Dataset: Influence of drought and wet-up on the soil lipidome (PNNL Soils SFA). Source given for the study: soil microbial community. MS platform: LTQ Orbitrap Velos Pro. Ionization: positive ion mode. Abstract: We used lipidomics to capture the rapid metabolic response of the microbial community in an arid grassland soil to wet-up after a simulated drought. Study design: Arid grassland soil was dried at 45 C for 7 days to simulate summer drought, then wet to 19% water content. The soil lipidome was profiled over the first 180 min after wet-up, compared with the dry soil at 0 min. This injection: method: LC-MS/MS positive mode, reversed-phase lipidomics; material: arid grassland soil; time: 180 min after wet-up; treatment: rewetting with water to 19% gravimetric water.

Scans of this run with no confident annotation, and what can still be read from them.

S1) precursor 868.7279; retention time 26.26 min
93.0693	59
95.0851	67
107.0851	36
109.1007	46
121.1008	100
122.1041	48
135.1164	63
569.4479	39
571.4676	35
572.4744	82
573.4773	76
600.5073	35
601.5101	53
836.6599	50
Ion formula probably C55H96NO6+.

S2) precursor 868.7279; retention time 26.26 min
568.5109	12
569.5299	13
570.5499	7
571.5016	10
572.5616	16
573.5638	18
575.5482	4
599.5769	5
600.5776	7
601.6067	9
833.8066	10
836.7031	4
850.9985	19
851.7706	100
Ion formula C55H96NO6+; adduct and structure open. The selected precursor is its M+2 isotope peak.

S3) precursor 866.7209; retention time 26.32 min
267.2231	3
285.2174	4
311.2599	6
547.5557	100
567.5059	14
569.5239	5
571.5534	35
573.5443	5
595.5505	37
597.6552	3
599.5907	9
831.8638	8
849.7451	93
Ion formula probably C55H96NO6+.

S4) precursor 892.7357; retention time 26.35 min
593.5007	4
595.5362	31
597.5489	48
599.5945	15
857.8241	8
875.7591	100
Ion formula probably C57H98NO6+. Some main peaks are unassigned, so the spectrum may be mixed.

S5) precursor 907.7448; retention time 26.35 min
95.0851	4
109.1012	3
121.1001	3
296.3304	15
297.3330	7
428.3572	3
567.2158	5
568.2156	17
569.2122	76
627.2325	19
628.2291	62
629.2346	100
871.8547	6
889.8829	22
Ion formula probably C57H99N2O6+. This ion alone may not settle the call. Some main peaks are unassigned, so the spectrum may be mixed.

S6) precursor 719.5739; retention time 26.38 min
95.0850	9	C7H11+
109.1008	12	C8H13+
121.1008	6	C9H13+
123.1165	8	C9H15+
135.1165	6	C10H15+
137.1322	5	C10H17+
147.1166	5	C11H15+
149.1322	7	C11H17+
163.1478	5	C12H19+
187.0750	58	C12H11O2+
203.1791	6	C15H23+
225.0905	10	C15H13O2+
227.1060	7	C15H15O2+
719.5736	100	C51H75O2+ (precursor)
C51H75O2+; most likely C51H74O2 as [M+H]+. No structure assigned. Likely class: Prenol lipids. (p = 0.75).
Candidates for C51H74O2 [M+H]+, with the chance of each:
CC(C)=CCCC(C)=CCCC(C)=CCCC(C)=CCCC(C)=CCCC(C)=CCCC(C)=CCCC(C)CCC1=C(C)C(=O)c2ccccc2C1=O (29%)
other (71%)

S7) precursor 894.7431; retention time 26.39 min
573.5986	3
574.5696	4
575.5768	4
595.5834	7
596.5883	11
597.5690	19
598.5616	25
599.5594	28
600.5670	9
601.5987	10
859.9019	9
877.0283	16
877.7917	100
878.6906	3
Ion formula probably C57H98NO6+. The selected precursor is its M+2 isotope peak.

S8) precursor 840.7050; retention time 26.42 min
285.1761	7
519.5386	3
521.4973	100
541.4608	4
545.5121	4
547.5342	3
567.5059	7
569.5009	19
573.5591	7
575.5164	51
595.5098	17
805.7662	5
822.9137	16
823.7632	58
Ion formula probably C53H94NO6+.

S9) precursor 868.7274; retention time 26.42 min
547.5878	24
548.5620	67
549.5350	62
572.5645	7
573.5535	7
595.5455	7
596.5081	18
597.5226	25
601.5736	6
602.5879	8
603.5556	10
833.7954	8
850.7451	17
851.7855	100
Ion formula probably C55H96NO6+. The selected precursor is its M+2 isotope peak.

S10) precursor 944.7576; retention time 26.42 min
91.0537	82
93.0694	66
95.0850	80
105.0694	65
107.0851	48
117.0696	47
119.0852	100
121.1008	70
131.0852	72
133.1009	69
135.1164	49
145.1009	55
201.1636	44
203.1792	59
Low-mass fragments fit 145.1009 C11H13+, 135.1164 C10H15+, 133.1009 C10H13+, 131.0852 C10H11+, 121.1008 C9H13+, 119.0852 C9H11+, 117.0696 C9H9+, 107.0851 C8H11+, 105.0694 C8H9+, 95.0850 C7H11+, 93.0694 C7H9+, 91.0537 C7H7+. Formula: undetermined. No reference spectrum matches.

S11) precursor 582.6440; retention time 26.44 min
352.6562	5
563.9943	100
Likely inorganic or metal-containing ion. A better scan would help confirm this. (p = 0.78)

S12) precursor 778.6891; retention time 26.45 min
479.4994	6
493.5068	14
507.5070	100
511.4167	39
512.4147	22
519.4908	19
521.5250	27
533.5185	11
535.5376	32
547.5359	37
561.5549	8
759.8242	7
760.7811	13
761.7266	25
Ion formula C48H92NO6+; adduct and structure open. A better scan would help confirm this. Some main peaks are unassigned, so the spectrum may be mixed.

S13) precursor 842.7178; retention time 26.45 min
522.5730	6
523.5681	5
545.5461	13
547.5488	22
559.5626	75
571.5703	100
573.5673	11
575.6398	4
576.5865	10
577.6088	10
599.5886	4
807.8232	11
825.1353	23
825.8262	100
Ion formula probably C53H96NO6+. A better scan would help confirm this.

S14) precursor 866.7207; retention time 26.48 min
285.2105	4
545.5095	8
547.5085	69	C36H67O3+
567.4846	26
569.5258	21	C39H69O2+
571.4705	9	C37H63O4+
594.7090	5
595.5453	17	C41H71O2+
599.5626	8
601.5751	100	C37H77O5+
621.5494	4
831.7000	11
848.9395	19
849.7888	81
Ion formula probably C55H96NO6+. (p = 0.90)

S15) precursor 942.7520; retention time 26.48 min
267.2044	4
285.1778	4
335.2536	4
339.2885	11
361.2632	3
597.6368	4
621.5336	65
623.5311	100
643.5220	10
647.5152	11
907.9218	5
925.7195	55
Ion formula probably C61H100NO6+.

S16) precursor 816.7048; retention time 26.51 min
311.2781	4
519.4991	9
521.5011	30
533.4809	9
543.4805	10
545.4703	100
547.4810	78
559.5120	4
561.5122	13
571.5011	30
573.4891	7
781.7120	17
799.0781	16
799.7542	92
Ion formula probably C51H94NO6+.

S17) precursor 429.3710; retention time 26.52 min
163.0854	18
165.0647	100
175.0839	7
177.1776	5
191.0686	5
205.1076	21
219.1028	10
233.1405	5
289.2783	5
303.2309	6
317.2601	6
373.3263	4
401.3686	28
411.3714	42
Ion formula C29H49O2+; adduct and structure open. A better scan would help confirm this. Some main peaks are unassigned, so the spectrum may be mixed.

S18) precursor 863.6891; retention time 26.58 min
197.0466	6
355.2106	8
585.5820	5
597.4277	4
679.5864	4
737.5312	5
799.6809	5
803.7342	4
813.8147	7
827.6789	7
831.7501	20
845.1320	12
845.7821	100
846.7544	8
Ion formula probably C59H91O4+. Some main peaks are unassigned, so the spectrum may be mixed.

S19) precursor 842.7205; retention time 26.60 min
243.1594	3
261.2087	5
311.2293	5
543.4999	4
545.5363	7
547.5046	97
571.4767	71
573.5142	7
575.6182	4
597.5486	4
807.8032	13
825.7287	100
Ion formula C53H96NO6+; adduct and structure open.

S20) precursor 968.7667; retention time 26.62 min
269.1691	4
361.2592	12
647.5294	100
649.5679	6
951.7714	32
Ion formula C63H102NO6+; adduct and structure open. A better scan would help confirm this.

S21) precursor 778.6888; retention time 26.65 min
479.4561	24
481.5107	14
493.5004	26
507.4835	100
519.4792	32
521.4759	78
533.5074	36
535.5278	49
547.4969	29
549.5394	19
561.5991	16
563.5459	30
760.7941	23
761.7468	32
Ion formula probably C48H92NO6+. A better scan would help confirm this.

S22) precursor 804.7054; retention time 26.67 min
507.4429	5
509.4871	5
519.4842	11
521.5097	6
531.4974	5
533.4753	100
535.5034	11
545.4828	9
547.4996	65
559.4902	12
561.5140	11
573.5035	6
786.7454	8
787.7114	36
Ion formula C50H94NO6+; adduct and structure open. A better scan would help confirm this.

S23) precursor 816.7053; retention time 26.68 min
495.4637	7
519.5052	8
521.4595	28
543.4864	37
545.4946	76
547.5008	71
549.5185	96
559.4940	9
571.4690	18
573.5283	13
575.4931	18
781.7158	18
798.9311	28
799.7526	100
Ion formula probably C51H94NO6+.

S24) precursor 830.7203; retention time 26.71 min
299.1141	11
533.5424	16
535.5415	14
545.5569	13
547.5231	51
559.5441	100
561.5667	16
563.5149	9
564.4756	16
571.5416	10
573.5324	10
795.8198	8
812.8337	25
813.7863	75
Ion formula probably C52H96NO6+.

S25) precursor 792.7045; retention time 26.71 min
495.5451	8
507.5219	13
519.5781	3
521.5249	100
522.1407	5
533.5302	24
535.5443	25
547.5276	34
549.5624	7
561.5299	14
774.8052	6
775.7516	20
Ion formula probably C49H94NO6+.

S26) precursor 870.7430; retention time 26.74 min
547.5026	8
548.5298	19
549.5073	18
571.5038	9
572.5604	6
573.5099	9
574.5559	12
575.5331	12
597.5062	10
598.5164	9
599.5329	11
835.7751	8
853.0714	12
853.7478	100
Ion formula probably C55H98NO6+. The selected precursor is its M+2 isotope peak.

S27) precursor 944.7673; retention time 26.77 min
269.2047	3
337.2789	10
599.5956	5	C38H79O4+
621.6150	3
623.5641	100	C42H73NO2+•
625.5891	12	C43H77O2+
647.5411	10
909.8416	4
927.2010	6
927.8519	45
Ion formula probably C61H102NO6+. Likely class: Glycerolipids. (p = 0.85)

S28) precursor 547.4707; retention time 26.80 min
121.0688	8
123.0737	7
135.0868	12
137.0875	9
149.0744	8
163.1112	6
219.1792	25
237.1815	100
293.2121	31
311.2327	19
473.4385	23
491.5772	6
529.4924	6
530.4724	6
Ion formula probably C35H63O4+. Some main peaks are unassigned, so the spectrum may be mixed.

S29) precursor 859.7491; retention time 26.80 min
95.0850	76	C7H11+
97.1003	42	C7H13+
107.0852	41	C8H11+
109.1007	70	C8H13+
123.1165	50	C9H15+
135.1164	49	C10H15+
149.0946	40
165.0905	49	C10H13O2+
261.2198	92	C18H29O+
296.3314	43	C20H42N+
297.3371	39
414.3842	39	C29H50O+•
697.9467	32
841.8432	100
Ion formula probably C53H99N2O6+. This ion alone may not settle the call. (p = 0.65)
